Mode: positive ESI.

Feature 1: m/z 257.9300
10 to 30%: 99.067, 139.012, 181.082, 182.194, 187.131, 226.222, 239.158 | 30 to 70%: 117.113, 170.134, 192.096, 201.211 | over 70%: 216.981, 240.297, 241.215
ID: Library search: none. No formula scored well. RT 100 s.

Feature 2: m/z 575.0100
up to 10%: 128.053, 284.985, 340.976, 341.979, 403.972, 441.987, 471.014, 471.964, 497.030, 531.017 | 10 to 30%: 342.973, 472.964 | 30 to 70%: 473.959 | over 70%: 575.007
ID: Reads as inorganic or metal-containing ion. Confidence 0.65. RT 192 s.

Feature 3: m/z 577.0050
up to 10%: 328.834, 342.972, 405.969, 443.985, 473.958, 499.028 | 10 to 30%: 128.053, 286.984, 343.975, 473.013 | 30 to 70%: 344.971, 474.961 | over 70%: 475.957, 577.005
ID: Reads as inorganic or metal-containing ion. Confidence 0.65. RT 193 s.

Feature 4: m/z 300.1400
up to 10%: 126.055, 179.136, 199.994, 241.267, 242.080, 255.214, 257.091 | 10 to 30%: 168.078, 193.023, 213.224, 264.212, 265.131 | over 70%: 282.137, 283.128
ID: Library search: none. No formula scored well. Low-mass fragments fit 126.055 C6H8NO2+. RT 352 s.

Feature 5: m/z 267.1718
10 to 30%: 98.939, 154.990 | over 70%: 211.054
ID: Ion formula probably C12H28O4P+. Some main peaks are unassigned, so the spectrum may be mixed. RT 362 s.

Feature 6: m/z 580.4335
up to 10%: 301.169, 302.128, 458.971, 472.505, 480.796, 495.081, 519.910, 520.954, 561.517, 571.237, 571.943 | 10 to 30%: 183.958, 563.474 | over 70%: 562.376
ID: Ion formula probably C30H63NO7P+. Some main peaks are unassigned, so the spectrum may be mixed. RT 813 s.

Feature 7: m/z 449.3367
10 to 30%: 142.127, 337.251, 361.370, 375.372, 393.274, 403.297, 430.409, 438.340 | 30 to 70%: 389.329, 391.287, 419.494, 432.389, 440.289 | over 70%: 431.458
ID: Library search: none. No formula scored well. Losses from the precursor: C2H6O to 403.297, C4H8 to 393.274. RT 960 s.

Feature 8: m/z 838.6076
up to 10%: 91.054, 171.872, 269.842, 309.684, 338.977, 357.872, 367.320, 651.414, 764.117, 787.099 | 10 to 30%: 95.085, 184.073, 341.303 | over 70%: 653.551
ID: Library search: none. No formula scored well. Low-mass fragments fit 95.085 C7H11+, 91.054 C7H7+. RT 1044 s.

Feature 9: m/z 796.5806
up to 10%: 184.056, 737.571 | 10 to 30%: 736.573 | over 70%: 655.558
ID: A weak lead: PE 38:1, C43H84NO8P, [M+Na]+. Confidence 0.59. RT 1355 s.

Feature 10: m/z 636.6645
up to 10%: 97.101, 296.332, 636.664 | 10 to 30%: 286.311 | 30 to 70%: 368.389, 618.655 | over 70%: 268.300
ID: [M+H]+ of C42H85NO2; a weak lead is N-[(2S,3R)-3-hydroxyoctadecan-2-yl]tetracosanamide, CCCCCCCCCCCCCCCCCCCCCCCC(=O)NC(C)C(O)CCCCCCCCCCCCCCC or something close to it. Confidence 0.53. RT 1555 s.
Peak assignments: 268.300: C18H38N+; 286.311: C18H40NO+; 368.389: C24H50NO+; 618.655: C42H84NO+ (H2O lost); 636.664: precursor
Possible structures for C42H85NO2 [M+H]+ (probability): N-[(2S,3R)-3-hydroxyoctadecan-2-yl]tetracosanamide, CCCCCCCCCCCCCCCCCCCCCCCC(=O)NC(C)C(O)CCCCCCCCCCCCCCC, p=0.53; N-(1-hydroxyoctadecan-2-yl)tetracosanamide, CCCCCCCCCCCCCCCCCCCCCCCC(=O)NC(CO)CCCCCCCCCCCCCCCC, p=0.05; something else, p=0.42

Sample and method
Organism: Homo sapiens
Acquired on: LTQ Velos ETD
Run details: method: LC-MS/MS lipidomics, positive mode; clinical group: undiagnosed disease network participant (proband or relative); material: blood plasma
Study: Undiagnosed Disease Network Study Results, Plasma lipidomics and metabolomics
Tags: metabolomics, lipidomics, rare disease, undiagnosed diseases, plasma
